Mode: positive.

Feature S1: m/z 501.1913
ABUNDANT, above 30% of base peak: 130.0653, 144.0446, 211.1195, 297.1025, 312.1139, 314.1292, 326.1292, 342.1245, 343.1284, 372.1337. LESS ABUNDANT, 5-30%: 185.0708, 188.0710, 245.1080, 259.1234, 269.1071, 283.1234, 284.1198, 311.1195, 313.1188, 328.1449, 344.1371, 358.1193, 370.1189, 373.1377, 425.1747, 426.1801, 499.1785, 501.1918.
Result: By mass alone: 130.0653 C9H8N+. Possible markers: 130.0653 (indole methylene). Eluted at 14.1 min.

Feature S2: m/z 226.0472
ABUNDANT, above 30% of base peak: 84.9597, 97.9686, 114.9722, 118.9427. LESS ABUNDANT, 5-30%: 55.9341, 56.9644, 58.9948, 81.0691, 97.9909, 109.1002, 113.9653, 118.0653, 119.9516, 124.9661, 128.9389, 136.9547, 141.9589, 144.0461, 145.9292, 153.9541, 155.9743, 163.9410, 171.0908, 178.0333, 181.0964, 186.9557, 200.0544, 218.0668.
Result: By mass alone: 118.0653 C8H8N+. Eluted at 14.2 min.

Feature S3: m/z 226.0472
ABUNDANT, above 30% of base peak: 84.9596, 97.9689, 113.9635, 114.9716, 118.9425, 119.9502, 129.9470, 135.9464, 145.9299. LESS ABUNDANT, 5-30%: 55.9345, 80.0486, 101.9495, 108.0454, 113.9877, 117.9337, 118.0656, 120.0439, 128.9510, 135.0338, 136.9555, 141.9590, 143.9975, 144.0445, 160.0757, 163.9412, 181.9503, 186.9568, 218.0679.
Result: Reads as inorganic or metal-containing ion. (p = 0.65). Eluted at 14.2 min.

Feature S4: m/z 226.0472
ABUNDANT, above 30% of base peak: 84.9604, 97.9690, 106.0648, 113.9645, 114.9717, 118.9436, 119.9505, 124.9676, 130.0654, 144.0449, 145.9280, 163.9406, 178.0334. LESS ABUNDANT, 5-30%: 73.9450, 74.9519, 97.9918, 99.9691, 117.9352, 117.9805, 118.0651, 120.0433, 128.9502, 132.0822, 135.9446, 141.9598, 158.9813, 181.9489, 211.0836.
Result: By mass alone: 130.0654 C9H8N+, 118.0651 C8H8N+, 106.0648 C7H8N+. Possible markers: 130.0654 (indole methylene). Eluted at 14.2 min.

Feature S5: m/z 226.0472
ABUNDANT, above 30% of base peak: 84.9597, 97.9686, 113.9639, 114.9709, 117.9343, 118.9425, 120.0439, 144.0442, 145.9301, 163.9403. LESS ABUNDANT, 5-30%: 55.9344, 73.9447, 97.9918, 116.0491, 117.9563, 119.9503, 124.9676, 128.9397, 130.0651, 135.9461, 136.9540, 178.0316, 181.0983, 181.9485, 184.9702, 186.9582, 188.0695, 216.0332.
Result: By mass alone: 130.0651 C9H8N+, 116.0491 C8H6N+. Possible markers: 130.0651 (indole methylene). Eluted at 14.3 min.

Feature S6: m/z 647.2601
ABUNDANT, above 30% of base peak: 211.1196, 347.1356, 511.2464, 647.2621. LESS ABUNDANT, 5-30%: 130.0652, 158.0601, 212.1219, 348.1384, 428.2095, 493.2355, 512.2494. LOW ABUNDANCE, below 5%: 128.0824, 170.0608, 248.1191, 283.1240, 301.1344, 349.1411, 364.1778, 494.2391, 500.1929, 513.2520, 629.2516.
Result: By mass alone: 130.0652 C9H8N+. Possible markers: 130.0652 (indole methylene). Candidate ion formulas, none certain: C27H43N4O12S+ (100% of fragment height). Eluted at 14.3 min.

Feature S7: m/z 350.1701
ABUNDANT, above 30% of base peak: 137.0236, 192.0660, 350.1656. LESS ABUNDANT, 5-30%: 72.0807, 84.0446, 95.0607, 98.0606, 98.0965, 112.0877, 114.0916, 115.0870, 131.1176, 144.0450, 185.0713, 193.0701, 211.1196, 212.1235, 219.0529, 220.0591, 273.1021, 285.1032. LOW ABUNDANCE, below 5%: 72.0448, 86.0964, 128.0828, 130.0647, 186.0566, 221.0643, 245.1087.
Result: By mass alone: 115.0870 C5H11N2O+, 114.0916 C6H12NO+, 98.0965 C6H12N+, 98.0606 C5H8NO+, 95.0607 C5H7N2+, 86.0964 C5H12N+, 84.0446 C4H6NO+, 72.0807 C4H10N+, 72.0448 C3H6NO+. Eluted at 14.4 min.

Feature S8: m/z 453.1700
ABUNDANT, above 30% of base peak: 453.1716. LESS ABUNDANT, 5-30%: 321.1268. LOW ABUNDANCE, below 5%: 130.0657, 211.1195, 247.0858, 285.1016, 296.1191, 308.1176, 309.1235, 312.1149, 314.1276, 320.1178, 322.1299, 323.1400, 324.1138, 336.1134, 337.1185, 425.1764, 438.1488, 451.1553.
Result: Best ion formula, uncertain: C30H21N4O+. Another ion of the same compound would help confirm this. (p = 0.75). Eluted at 14.4 min.
Annotated peaks: 453.1716: C30H21N4O+ precursor; 425.1764: C29H21N4+; 336.1134: C22H14N3O+; 320.1178: C22H14N3+; 296.1191: C20H14N3+; 130.0657: C9H8N+

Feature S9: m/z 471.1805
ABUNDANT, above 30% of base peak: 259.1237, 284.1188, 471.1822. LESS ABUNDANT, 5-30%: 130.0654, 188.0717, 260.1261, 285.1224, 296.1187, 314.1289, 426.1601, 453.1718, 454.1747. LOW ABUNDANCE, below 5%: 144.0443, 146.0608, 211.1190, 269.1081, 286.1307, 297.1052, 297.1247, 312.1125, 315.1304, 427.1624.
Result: Likely formula C30H22N4O2 ([M+H]+, ion C30H23N4O2+). (p = 0.76). Eluted at 14.4 min.
Annotated peaks: 471.1822: C30H23N4O2+ precursor; 453.1718: C30H21N4O+; 426.1601: C29H20N3O+; 314.1289: C20H16N3O+; 296.1187: C20H14N3+; 284.1188: C19H14N3+; 259.1237: C18H15N2+; 188.0717: C11H10NO2+; 130.0654: C9H8N+

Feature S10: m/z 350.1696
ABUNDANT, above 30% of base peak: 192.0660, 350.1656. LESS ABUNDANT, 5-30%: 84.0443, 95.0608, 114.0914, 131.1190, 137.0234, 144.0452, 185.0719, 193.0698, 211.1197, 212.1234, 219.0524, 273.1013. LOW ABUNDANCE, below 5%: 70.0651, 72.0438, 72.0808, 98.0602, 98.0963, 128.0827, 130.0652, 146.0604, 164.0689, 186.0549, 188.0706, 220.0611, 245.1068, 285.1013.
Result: By mass alone: 130.0652 C9H8N+, 114.0914 C6H12NO+, 98.0963 C6H12N+, 98.0602 C5H8NO+, 95.0608 C5H7N2+, 84.0443 C4H6NO+, 72.0808 C4H10N+, 70.0651 C4H8N+. Possible markers: 84.0443 (glutamate or glutamine fragment). Eluted at 14.4 min.

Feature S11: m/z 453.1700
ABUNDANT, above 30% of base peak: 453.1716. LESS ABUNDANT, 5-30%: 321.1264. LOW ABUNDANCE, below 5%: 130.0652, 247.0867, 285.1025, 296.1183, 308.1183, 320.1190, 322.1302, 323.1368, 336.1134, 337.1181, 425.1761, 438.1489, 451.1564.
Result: Best ion formula, uncertain: C30H21N4O+. Another ion of the same compound would help confirm this. (p = 0.75). Eluted at 14.4 min.
Annotated peaks: 453.1716: C30H21N4O+ precursor; 425.1761: C29H21N4+; 336.1134: C22H14N3O+; 321.1264: C22H15N3+•; 320.1190: C22H14N3+; 308.1183: C21H14N3+; 285.1025: C19H13N2O+; 247.0867: C16H11N2O+

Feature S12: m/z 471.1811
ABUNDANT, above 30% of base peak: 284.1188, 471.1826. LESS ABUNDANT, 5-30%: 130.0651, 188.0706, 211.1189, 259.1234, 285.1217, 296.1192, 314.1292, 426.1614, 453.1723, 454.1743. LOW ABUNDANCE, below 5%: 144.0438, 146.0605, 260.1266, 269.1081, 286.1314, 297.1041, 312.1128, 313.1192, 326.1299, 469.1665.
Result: Likely formula C30H22N4O2 ([M+H]+, ion C30H23N4O2+). (p = 0.76). Eluted at 14.4 min.
Annotated peaks: 471.1826: C30H23N4O2+ precursor; 453.1723: C30H21N4O+; 426.1614: C29H20N3O+; 314.1292: C20H16N3O+; 296.1192: C20H14N3+; 284.1188: C19H14N3+; 269.1081: C19H13N2+; 259.1234: C18H15N2+; 188.0706: C11H10NO2+; 130.0651: C9H8N+

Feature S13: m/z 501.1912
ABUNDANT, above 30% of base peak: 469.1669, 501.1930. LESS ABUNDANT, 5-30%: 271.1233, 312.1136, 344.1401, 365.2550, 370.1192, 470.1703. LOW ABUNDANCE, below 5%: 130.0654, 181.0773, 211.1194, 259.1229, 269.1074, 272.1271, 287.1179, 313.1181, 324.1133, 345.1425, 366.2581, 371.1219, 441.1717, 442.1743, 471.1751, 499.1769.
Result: Losses from the precursor: CH4O to 469.1669. By mass alone: 130.0654 C9H8N+. Eluted at 14.4 min.

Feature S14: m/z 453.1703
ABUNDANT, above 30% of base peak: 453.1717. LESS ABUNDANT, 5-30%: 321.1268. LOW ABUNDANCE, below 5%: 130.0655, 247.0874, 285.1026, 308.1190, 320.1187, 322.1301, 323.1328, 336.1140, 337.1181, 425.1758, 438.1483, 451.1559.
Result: Best ion formula, uncertain: C30H21N4O+. Another ion of the same compound would help confirm this. (p = 0.74). Eluted at 14.4 min.
Annotated peaks: 453.1717: C30H21N4O+ precursor; 425.1758: C29H21N4+; 336.1140: C22H14N3O+; 308.1190: C21H14N3+; 285.1026: C19H13N2O+; 247.0874: C16H11N2O+

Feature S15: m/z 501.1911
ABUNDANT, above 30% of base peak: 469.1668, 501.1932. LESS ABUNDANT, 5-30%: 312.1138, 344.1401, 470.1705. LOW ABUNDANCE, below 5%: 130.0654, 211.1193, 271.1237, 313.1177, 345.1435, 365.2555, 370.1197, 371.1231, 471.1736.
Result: Losses from the precursor: CH4O to 469.1668. By mass alone: 130.0654 C9H8N+. Eluted at 14.5 min.

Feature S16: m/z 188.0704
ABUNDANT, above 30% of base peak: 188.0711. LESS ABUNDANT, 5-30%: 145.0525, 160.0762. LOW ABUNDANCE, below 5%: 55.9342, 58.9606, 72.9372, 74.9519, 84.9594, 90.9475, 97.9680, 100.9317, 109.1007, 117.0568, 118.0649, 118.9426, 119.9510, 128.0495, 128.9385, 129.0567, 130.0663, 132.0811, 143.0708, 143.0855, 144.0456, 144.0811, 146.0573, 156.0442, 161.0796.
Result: The ion is C11H10NO2+. A better scan would help confirm this. (p = 0.97). Eluted at 14.5 min.
Annotated peaks: 188.0711: C11H10NO2+ precursor; 160.0762: C10H10NO+; 156.0442: C10H6NO+; 145.0525: C9H7NO+•; 144.0811: C10H10N+; 144.0456: C9H6NO+; 130.0663: C9H8N+; 129.0567: C9H7N+•; 128.0495: C9H6N+; 117.0568: C8H7N+•

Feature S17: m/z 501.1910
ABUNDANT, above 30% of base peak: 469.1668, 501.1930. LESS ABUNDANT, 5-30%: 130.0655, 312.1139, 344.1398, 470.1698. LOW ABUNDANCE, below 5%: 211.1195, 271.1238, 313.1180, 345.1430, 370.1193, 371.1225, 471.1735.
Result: Losses from the precursor: CH4O to 469.1668. By mass alone: 130.0655 C9H8N+. Eluted at 14.5 min.

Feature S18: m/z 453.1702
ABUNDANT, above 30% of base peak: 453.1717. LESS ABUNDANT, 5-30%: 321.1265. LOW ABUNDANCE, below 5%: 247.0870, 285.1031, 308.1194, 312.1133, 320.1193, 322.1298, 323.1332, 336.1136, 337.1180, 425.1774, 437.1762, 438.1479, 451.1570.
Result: Best ion formula, uncertain: C30H21N4O+. Another ion of the same compound would help confirm this. (p = 0.74). Eluted at 14.5 min.
Annotated peaks: 453.1717: C30H21N4O+ precursor; 425.1774: C29H21N4+; 336.1136: C22H14N3O+; 321.1265: C22H15N3+•; 308.1194: C21H14N3+; 285.1031: C19H13N2O+; 247.0870: C16H11N2O+

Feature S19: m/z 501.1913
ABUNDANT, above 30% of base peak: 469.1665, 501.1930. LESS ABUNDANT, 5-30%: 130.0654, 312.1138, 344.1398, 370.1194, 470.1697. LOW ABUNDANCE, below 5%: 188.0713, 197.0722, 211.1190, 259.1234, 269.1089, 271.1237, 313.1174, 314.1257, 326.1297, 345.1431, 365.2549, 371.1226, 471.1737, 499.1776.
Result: Losses from the precursor: CH4O to 469.1665. By mass alone: 130.0654 C9H8N+. Eluted at 14.5 min.

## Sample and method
Source: Pseudomonas putida
Mass spectrometer: maXis
Preparation in this study: Cultures grown in DMBgly, KsB, MM9 or R4 media; extracts analysed by LC-MS/MS on a maXis qTOF.
Medium: DMBgly
Strain: BW11M1
Dataset: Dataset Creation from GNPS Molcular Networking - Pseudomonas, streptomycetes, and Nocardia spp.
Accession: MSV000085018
